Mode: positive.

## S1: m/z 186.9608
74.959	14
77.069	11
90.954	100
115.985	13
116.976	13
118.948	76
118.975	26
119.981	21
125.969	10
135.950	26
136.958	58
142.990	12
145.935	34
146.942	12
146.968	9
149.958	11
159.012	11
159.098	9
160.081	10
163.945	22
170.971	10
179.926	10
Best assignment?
Likely inorganic or metal-containing ion. A better scan would help confirm this. Confidence 0.70. Eluted at 592 s.

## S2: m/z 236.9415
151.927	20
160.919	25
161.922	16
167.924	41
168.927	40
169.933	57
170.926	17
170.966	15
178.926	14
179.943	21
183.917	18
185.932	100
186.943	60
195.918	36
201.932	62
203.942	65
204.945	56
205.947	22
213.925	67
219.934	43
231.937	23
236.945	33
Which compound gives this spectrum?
Likely inorganic or metal-containing ion. A better scan would help confirm this. Confidence 0.78. Eluted at 594 s.

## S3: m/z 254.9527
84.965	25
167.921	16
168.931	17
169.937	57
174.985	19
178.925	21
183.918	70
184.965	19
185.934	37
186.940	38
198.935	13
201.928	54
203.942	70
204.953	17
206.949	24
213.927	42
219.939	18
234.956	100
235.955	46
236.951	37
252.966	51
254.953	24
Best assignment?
Likely inorganic or metal-containing ion. A better scan would help confirm this. Confidence 0.78. Eluted at 595 s.

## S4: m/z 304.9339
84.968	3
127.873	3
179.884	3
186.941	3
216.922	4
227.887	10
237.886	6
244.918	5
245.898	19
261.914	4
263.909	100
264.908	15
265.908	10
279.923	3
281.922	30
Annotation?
Likely inorganic or metal-containing ion. Confidence 0.80. Eluted at 595 s.

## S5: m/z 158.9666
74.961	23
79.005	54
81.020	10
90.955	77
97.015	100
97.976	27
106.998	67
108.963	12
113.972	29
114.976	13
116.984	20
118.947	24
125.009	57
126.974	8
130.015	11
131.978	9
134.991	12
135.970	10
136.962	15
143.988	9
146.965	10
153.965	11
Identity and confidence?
Likely inorganic or metal-containing ion. Confidence 0.80. Eluted at 595 s.

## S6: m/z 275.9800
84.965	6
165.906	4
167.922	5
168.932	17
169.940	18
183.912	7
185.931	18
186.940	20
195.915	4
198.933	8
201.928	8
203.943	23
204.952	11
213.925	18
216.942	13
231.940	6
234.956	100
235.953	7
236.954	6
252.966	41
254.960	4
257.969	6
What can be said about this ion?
Likely inorganic or metal-containing ion. Confidence 0.80. Eluted at 596 s.

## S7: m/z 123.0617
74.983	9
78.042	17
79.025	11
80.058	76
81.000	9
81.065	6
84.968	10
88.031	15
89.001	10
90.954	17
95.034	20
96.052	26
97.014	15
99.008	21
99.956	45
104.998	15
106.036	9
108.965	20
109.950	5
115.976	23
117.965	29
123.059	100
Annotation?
Precursor loses NH3 to 106.036, HCN to 96.052. No confident formula. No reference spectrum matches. Eluted at 606 s.

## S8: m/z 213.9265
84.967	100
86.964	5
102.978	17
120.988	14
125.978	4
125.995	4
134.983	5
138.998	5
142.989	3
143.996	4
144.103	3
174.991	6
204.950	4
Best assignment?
Likely inorganic or metal-containing ion. Confidence 0.80. Eluted at 608 s.

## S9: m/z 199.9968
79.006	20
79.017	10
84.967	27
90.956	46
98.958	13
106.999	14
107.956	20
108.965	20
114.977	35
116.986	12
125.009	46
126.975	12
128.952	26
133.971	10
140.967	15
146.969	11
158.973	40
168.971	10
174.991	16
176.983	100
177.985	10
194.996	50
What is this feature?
Likely inorganic or metal-containing ion. Confidence 0.80. Eluted at 611 s.

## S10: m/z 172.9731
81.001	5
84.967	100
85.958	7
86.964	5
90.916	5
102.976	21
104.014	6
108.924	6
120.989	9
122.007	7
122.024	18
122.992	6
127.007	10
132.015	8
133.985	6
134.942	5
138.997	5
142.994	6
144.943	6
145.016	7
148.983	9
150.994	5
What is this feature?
Likely inorganic or metal-containing ion. A better scan would help confirm this. Confidence 0.78. Eluted at 613 s.

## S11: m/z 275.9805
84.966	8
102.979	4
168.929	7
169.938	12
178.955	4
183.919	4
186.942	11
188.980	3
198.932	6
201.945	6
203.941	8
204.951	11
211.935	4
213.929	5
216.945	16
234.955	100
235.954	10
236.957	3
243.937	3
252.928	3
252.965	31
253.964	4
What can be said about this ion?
Likely inorganic or metal-containing ion. Confidence 0.80. Eluted at 620 s.

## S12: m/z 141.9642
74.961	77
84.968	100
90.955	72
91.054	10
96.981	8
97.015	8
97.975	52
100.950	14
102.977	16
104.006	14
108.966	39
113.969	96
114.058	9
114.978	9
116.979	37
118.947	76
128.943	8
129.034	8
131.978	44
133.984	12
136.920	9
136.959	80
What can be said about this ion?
Likely inorganic or metal-containing ion. Confidence 0.80. Eluted at 621 s.

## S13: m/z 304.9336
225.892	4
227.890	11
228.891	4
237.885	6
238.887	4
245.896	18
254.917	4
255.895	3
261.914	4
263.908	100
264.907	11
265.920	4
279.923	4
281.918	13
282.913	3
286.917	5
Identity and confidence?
Likely inorganic or metal-containing ion. Confidence 0.80. Eluted at 625 s.

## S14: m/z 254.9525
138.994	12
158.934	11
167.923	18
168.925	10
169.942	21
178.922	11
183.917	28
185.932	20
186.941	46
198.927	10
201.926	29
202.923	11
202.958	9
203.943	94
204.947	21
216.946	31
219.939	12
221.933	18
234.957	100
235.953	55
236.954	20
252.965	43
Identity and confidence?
Likely inorganic or metal-containing ion. A better scan would help confirm this. Confidence 0.78. Eluted at 626 s.

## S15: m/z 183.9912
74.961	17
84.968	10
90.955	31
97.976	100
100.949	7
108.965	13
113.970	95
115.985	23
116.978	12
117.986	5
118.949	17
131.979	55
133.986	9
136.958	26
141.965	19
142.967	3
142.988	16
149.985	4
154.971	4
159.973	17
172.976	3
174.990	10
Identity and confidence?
Likely inorganic or metal-containing ion. Confidence 0.80. Eluted at 626 s.

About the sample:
MS platform: impact
Preparation in this study: Tissue homogenized in 50% methanol (aqueous) then 3:1 dichloromethane:methanol (organic); UHPLC C8 column, water/acetonitrile with 0.1% formic acid; Bruker Maxis Impact HD QTOF, positive mode, data-dependent MS/MS.
Run details: method: organic extract, LC-MS positive; run type: pooled QC
Data set: Leishmania major ear infection Apr 2017
